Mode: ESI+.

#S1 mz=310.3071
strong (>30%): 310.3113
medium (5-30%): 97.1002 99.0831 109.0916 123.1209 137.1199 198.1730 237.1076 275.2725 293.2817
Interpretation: Tentative composition C20H40NO+. A better scan would help confirm this. Retention 472 s.

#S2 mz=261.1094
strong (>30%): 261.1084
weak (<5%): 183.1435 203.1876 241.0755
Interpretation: Tentative composition C13H18NaO4+. Another ion of the same compound would help confirm this. Retention 452 s.

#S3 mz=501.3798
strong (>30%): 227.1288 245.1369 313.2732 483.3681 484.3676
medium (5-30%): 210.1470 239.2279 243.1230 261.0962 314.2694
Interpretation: Tentative composition C28H53O7+. Retention 468 s.
Peak formulas, by exact mass: 227.1288 C12H19O4+; 243.1230 C12H19O5+; 245.1369 C12H21O5+; 261.0962 C11H17O7+; 313.2732 C19H37O3+; 483.3681 C28H51O6+

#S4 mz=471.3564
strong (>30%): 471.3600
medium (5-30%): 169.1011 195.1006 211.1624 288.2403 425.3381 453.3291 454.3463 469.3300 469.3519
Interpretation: Tentative composition C29H47N2O3+. Another ion of the same compound would help confirm this. Retention 462 s.

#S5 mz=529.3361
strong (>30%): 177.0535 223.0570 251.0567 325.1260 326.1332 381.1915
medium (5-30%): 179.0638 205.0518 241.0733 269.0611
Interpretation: Tentative composition C28H49O9+. Retention 459 s.

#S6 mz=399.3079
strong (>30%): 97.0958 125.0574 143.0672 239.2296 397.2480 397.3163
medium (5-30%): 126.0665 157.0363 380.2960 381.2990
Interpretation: Losses from the precursor: H2O to 381.2990. Retention 465 s.

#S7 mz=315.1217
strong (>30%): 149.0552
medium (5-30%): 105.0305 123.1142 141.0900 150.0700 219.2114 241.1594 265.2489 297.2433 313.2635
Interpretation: Likely Diethylene glycol dibenzoate, O=C(OCCOCCOC(=O)c1ccccc1)c1ccccc1 (C18H18O5, [M+H]+). Much of the strong signal is not assigned to this ion. Retention 454 s.

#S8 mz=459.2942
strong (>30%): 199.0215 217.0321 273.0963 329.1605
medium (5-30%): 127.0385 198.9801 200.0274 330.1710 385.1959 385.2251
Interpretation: Tentative composition C24H43O8+. Confidence 0.66. Retention 449 s.
Candidates for C24H42O8 [M+H]+, with the chance of each: tetratert-butyl butane-1,1,4,4-tetracarboxylate, CC(C)(C)OC(=O)C(CCC(C(=O)OC(C)(C)C)C(=O)OC(C)(C)C)C(=O)OC(C)(C)C (10%); tetratert-butyl butane-1,2,3,4-tetracarboxylate, CC(C)(C)OC(=O)CC(C(=O)OC(C)(C)C)C(CC(=O)OC(C)(C)C)C(=O)OC(C)(C)C (6%); tetrabutyl butane-1,2,2,4-tetracarboxylate, CCCCOC(=O)CCC(CC(=O)OCCCC)(C(=O)OCCCC)C(=O)OCCCC (5%); tetrakis(2-methylpropyl) butane-1,2,3,4-tetracarboxylate, CC(C)COC(=O)CC(C(=O)OCC(C)C)C(CC(=O)OCC(C)C)C(=O)OCC(C)C (4%); tetrabutyl butane-1,2,3,4-tetracarboxylate, CCCCOC(=O)CC(C(=O)OCCCC)C(CC(=O)OCCCC)C(=O)OCCCC (4%); not listed (71%)
Peak formulas, by exact mass: 127.0385 C6H7O3+; 217.0321 C8H9O7+; 273.0963 C12H17O7+; 329.1605 C16H25O7+; 385.2251 C20H33O7+

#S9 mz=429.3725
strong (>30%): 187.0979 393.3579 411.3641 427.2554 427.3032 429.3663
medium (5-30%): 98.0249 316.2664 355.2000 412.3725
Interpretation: Losses from the precursor: H2O to 411.3641. By mass alone: 98.0249 C4H4NO2+. Retention 448 s.

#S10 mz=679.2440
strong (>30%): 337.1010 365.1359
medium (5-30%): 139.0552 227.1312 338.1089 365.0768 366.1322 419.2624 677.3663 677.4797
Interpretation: Tentative composition C35H35N8O5S+. Confidence 0.58. Retention 466 s.
Candidates for C35H34N8O5S [M+H]+, with the chance of each: [C-]#[N+]C(=Cc1cc2c(s1)-c1ccc(N(C)CCOC(=O)NCc3ccc(COc4nc(N)nc5nc[nH]c45)cc3)cc1C2(C)C)C(=O)OC (29%); COC(=O)C(C#N)=Cc1cc2c(s1)-c1ccc(N(C)CCOC(=O)NCc3ccc(COc4nc(N)nc5nc[nH]c45)cc3)cc1C2(C)C (9%); not listed (62%)

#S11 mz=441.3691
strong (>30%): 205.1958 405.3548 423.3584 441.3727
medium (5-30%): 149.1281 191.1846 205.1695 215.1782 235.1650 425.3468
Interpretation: Tentative composition C30H49O2+. Much of the strong signal is not assigned to this ion. Retention 453 s.

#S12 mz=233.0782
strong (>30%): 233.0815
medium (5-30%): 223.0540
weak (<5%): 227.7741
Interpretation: Tentative composition C13H13O4+. Possibly formed in the source. Retention 458 s.

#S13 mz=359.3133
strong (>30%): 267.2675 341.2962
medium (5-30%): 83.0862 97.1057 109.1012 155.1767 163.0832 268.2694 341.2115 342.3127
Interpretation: Likely formula C21H42O4 ([M+H]+, ion C21H43O4+). Confidence 0.84. Retention 470 s.
Peak formulas, by exact mass: 83.0862 C6H11+; 109.1012 C8H13+; 267.2675 C18H35O+

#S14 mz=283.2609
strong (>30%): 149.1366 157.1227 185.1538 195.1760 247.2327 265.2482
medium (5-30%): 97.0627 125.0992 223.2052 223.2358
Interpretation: Tentative composition C18H35O2+. Retention 464 s.

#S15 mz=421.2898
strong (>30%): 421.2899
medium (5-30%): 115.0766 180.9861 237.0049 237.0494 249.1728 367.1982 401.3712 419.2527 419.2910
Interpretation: The ion is C23H42NaO5+. Another ion of the same compound would help confirm this. Retention 465 s.

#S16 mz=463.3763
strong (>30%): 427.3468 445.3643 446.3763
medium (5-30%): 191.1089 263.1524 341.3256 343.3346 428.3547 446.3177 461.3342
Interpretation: Tentative composition C29H51O4+. A better scan would help confirm this. Confidence 0.82. Retention 472 s.
Peak formulas, by exact mass: 191.1089 C12H15O2+; 343.3346 C25H43+; 445.3643 C29H49O3+

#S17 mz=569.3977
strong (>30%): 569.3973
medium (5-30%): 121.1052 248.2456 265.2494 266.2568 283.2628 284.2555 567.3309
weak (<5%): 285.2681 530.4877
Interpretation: The ion is C30H58NaO8+. Another ion of the same compound would help confirm this. Retention 465 s.

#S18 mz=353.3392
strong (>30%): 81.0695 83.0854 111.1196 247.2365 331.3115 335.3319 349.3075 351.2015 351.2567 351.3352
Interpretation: Losses from the precursor: H2O to 335.3319. By mass alone: 83.0854 C6H11+. Retention 472 s.

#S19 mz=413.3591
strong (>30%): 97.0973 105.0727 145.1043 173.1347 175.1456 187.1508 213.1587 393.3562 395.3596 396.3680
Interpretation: Losses from the precursor: HF to 393.3562. Retention 454 s.

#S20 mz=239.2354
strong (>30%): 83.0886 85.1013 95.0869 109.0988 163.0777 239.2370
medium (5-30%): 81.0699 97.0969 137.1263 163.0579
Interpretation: The ion is C16H31O+. A better scan would help confirm this. Much of the strong signal is not assigned to this ion. Retention 458 s.

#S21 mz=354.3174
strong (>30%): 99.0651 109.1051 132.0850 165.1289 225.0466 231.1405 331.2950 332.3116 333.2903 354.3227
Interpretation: By mass alone: 99.0651 C3H7N4+. Retention 461 s.

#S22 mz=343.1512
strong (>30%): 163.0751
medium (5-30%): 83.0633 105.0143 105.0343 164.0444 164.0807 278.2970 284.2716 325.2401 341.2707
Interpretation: Likely Di(propylene glycol) dibenzoate, CC(COCC(C)OC(=O)c1ccccc1)OC(=O)c1ccccc1 (C20H22O5, [M+H]+). A better scan would help confirm this. Confidence 0.73. Retention 465 s.
Candidates for C20H22O5 [M+H]+, with the chance of each: Di(propylene glycol) dibenzoate, CC(COCC(C)OC(=O)c1ccccc1)OC(=O)c1ccccc1 (73%); 2-(2-benzoyloxypropoxy)propyl benzoate, CC(COC(=O)c1ccccc1)OCC(C)OC(=O)c1ccccc1 (5%); not listed (22%)
Peak formulas, by exact mass: 105.0343 C7H5O+ benzoyl; 163.0751 C10H11O2+ from *CC(C)OC(=O)c1ccccc1

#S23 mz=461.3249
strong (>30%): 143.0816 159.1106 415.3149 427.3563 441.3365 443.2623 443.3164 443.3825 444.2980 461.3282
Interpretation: Tentative composition C28H45O5+. A better scan would help confirm this. Much of the strong signal is not assigned to this ion. Retention 456 s.

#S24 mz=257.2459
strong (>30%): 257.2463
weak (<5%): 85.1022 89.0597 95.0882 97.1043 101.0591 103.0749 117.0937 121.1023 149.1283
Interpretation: Likely formula C16H32O2 ([M+H]+, ion C16H33O2+). Retention 457 s.

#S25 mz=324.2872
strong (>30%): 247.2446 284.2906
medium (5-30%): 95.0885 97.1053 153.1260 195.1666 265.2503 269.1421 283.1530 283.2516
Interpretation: Tentative composition C20H38NO2+. A better scan would help confirm this. Much of the strong signal is not assigned to this ion. Retention 466 s.

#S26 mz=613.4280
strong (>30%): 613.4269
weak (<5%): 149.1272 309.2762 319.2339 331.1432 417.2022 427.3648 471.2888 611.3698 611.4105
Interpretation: Tentative composition C32H62NaO9+. Another ion of the same compound would help confirm this. Retention 463 s.

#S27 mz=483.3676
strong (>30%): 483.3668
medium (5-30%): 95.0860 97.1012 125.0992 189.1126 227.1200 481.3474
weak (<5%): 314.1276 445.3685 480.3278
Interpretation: Tentative composition C28H51O6+. Another ion of the same compound would help confirm this. Retention 469 s.

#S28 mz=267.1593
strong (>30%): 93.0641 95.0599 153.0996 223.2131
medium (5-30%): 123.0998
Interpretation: Tentative composition C15H23O4+. A better scan would help confirm this. Retention 463 s.

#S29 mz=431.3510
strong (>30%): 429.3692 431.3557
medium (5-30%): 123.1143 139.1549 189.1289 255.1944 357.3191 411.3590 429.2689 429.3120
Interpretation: Unassigned. Retention 446 s.

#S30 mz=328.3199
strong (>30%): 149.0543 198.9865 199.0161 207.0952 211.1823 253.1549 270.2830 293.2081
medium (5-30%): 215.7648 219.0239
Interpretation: Tentative composition C20H42NO2+. A better scan would help confirm this. Retention 447 s.

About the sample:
Organism: Homo sapiens
MS platform: maXis
Sample: method: reverse phase C18, positive ESI, maXis II; material: skin swab; clinical group: deceased; extract: 80% methanol; treatment: decomposition of donor body outdoors
Project: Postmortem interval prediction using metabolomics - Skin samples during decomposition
